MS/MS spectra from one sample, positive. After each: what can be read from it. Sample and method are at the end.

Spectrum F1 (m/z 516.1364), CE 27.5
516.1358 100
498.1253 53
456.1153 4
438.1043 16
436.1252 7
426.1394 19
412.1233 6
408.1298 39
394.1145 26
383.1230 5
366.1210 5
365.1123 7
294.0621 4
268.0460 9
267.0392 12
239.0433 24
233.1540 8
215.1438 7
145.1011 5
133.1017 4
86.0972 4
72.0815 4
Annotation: Formula candidates: C21H26NO14+, score 0.85. If C21H26NO14+: peaks explained: 498.1253 C21H24NO13+, 456.1153 C19H22NO12+, 438.1043 C19H20NO11+, 436.1252 C20H22NO10+, 426.1394 C19H24NO10+, 412.1233 C18H22NO10+, 408.1298 C19H22NO9+, 394.1145 C18H20NO9+, 294.0621 C13H12NO7+, 268.0460 C11H10NO7+, 233.1540 C15H21O2+, 215.1438 C15H19O+, 145.1011 C11H13+, 133.1017 C10H13+, 86.0972 C5H12N+, 72.0815 C4H10N+. Mass differences fit H2O to 498.1253.

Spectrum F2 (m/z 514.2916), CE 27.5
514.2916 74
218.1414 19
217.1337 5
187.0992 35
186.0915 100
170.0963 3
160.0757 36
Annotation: Formula candidates: C28H40N3O6+, score 0.43.

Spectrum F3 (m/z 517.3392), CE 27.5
517.3386 65 precursor
456.2856 3
428.2554 2
315.1703 2
261.1602 4 C15H21N2O2+
249.1598 2
202.1229 7 C13H16NO+
190.1228 5 C12H16NO+
180.1017 3
158.1177 18 C8H16NO2+
135.0681 5
134.0601 4
114.1281 100 C7H16N+
97.0653 4 C6H9O+
86.0971 43 C5H12N+
85.0893 2
69.0706 2
58.0660 2
Annotation: Tentative composition C28H45N4O5+. Confidence 0.83.

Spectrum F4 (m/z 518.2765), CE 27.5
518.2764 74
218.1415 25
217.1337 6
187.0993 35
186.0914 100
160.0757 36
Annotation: No annotation.

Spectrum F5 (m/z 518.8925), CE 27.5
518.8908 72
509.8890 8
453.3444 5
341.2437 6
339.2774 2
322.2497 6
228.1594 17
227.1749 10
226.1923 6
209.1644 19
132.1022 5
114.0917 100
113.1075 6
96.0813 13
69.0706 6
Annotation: By mass alone: 114.0917 C6H12NO+, 113.1075 C6H13N2+, 96.0813 C6H10N+.

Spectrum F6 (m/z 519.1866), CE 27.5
459.1628 13
399.1456 4 C22H23O7+
267.0863 10 C13H15O6+
251.0914 87 C13H15O5+
209.0808 100 C11H13O4+
207.0652 13 C11H11O4+
191.0702 34 C11H11O3+
181.0861 49 C10H13O3+
181.0499 20 C9H9O4+
177.0544 34 C10H9O3+
165.0546 10 C9H9O3+
161.0594 4 C10H9O2+
149.0598 72 C9H9O2+
145.0291 4
137.0594 4 C8H9O2+
131.0492 12 C9H7O+
121.0649 24 C8H9O+
116.0530 5
103.0545 7 C8H7+
93.0704 12 C7H9+
91.0549 5 C7H7+
55.0187 14 C3H3O+
Annotation: Ion C26H31O11+, likely [M+H]+ of C26H30O11; structure open. Confidence 0.72.

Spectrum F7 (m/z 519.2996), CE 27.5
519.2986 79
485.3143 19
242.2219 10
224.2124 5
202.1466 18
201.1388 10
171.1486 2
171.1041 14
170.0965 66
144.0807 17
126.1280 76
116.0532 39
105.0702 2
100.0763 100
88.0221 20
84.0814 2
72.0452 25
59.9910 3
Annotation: By mass alone: 170.0965 C12H12N+, 144.0807 C10H10N+, 126.1280 C8H16N+, 100.0763 C5H10NO+.

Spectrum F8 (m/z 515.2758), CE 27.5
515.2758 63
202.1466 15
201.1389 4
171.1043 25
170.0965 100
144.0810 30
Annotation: Formula candidates: C28H39N2O7+, score 0.66. If C28H39N2O7+: fragments: 201.1389 C13H17N2+, 170.0965 C12H12N+, 144.0810 C10H10N+.

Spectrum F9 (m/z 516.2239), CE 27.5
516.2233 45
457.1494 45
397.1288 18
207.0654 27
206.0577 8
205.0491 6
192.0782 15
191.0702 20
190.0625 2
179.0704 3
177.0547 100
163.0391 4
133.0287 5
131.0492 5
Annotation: Formula candidates: C27H34NO9+, score 0.63. If C27H34NO9+: assigned ions: 457.1494 C24H25O9+, 397.1288 C22H21O7+, 207.0654 C11H11O4+, 205.0491 C11H9O4+, 191.0702 C11H11O3+, 177.0547 C10H9O3+, 133.0287 C8H5O2+, 131.0492 C9H7O+.

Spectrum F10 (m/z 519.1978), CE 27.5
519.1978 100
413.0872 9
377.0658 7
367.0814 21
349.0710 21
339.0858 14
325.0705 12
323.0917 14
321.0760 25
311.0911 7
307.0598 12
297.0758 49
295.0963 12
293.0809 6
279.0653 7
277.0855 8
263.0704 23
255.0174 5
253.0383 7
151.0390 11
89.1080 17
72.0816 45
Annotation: By mass alone: 89.1080 C4H13N2+.

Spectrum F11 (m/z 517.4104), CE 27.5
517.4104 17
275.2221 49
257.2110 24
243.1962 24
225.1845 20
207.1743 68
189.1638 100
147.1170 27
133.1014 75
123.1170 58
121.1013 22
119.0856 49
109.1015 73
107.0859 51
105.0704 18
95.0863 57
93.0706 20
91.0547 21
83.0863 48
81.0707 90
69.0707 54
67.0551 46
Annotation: By mass alone: 147.1170 C11H15+, 133.1014 C10H13+, 123.1170 C9H15+, 121.1013 C9H13+, 119.0856 C9H11+, 109.1015 C8H13+, 107.0859 C8H11+, 105.0704 C8H9+, 95.0863 C7H11+, 93.0706 C7H9+, 91.0547 C7H7+.

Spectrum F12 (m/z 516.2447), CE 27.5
233.1536 55 C15H21O2+
215.1432 88 C15H19O+
197.1328 35 C15H17+
187.1483 9 C14H19+
182.1094 19 C14H14+•
175.1118 42 C12H15O+
173.1326 35 C13H17+
172.1246 12 C13H16+•
169.1010 9 C13H13+
157.1013 100 C12H13+
147.1169 25 C11H15+
145.1009 10 C11H13+
142.0779 13 C11H10+•
133.1014 84 C10H13+
131.0857 11 C10H11+
119.0859 10 C9H11+
105.0704 24 C8H9+
97.0653 10 C6H9O+
95.0861 10 C7H11+
93.0704 19 C7H9+
85.0292 10 C4H5O2+
81.0707 12 C6H9+
Annotation: Tentative composition C24H38NO11+. Confidence 0.84.

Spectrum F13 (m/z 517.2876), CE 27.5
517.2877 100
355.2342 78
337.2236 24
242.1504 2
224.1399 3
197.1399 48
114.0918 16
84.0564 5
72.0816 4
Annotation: Mass differences fit C6H10O5 to 355.2342, C6H12O6 to 337.2236. By mass alone: 114.0918 C6H12NO+.

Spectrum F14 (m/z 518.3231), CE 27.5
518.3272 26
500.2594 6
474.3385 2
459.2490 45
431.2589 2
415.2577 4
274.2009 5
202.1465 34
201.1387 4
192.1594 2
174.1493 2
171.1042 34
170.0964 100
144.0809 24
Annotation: Formula candidates: C28H44N3O6+, score 0.43. Mass differences fit C3H9N to 459.2490. By mass alone: 170.0964 C12H12N+, 144.0809 C10H10N+.

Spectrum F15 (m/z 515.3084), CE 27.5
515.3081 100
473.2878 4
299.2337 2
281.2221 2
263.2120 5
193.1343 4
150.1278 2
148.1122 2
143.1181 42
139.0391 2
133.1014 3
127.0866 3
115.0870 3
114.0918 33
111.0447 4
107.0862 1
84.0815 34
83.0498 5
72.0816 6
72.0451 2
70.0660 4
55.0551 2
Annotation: By mass alone: 143.1181 C7H15N2O+, 139.0391 C7H7O3+, 133.1014 C10H13+, 127.0866 C6H11N2O+, 115.0870 C5H11N2O+, 114.0918 C6H12NO+, 111.0447 C6H7O2+, 84.0815 C5H10N+, 83.0498 C5H7O+.

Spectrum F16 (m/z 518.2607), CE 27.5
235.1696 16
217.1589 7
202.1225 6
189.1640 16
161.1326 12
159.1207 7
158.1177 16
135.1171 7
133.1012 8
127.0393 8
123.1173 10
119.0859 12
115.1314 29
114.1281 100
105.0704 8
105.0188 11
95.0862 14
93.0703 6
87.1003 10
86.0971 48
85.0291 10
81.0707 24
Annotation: Formula candidates: C24H40NO11+, score 0.48. By mass alone: 161.1326 C12H17+, 158.1177 C8H16NO2+, 135.1171 C10H15+, 133.1012 C10H13+, 127.0393 C6H7O3+, 123.1173 C9H15+, 119.0859 C9H11+, 114.1281 C7H16N+, 105.0704 C8H9+, 105.0188 C3H5O4+, 95.0862 C7H11+, 93.0703 C7H9+, 86.0971 C5H12N+, 85.0291 C4H5O2+.

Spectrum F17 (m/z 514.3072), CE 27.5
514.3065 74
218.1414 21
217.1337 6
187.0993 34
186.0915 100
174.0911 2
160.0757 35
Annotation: Formula candidates: C32H40N3O3+, score 0.30.

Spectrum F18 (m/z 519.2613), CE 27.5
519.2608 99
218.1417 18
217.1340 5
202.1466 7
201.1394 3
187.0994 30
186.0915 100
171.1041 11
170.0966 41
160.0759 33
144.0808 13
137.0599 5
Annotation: By mass alone: 170.0966 C12H12N+, 144.0808 C10H10N+.

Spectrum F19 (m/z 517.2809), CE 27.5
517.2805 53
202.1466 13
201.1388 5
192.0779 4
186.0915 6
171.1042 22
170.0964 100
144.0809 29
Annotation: Formula candidates: C30H37N4O4+, score 0.21. By mass alone: 170.0964 C12H12N+, 144.0809 C10H10N+.

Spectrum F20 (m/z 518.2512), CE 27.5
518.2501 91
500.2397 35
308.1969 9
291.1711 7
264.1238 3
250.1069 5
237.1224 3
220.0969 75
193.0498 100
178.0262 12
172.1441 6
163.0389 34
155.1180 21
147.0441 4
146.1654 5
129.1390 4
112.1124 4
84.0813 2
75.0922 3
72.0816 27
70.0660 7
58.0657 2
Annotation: Formula candidates: C27H32N7O4+, score 0.18. By mass alone: 172.1441 C8H18N3O+, 155.1180 C8H15N2O+.

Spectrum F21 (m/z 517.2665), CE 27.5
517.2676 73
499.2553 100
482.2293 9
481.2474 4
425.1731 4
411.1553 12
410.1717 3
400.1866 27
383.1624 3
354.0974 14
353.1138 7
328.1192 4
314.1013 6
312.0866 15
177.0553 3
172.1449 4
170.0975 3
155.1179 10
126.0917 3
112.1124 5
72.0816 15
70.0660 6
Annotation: Formula candidates: C26H37N4O7+, score 0.11. Mass differences fit H2O to 499.2553. By mass alone: 155.1179 C8H15N2O+.

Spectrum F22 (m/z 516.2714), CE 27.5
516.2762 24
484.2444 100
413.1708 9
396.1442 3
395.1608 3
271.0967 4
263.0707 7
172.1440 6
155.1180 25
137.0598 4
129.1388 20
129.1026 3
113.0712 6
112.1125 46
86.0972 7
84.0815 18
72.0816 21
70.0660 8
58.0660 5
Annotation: By mass alone: 155.1180 C8H15N2O+, 129.1388 C7H17N2+, 113.0712 C5H9N2O+, 112.1125 C7H14N+, 86.0972 C5H12N+, 84.0815 C5H10N+.

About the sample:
Study organism: Selaginella moellendorffii
Acquired on: Q Exactive
Project: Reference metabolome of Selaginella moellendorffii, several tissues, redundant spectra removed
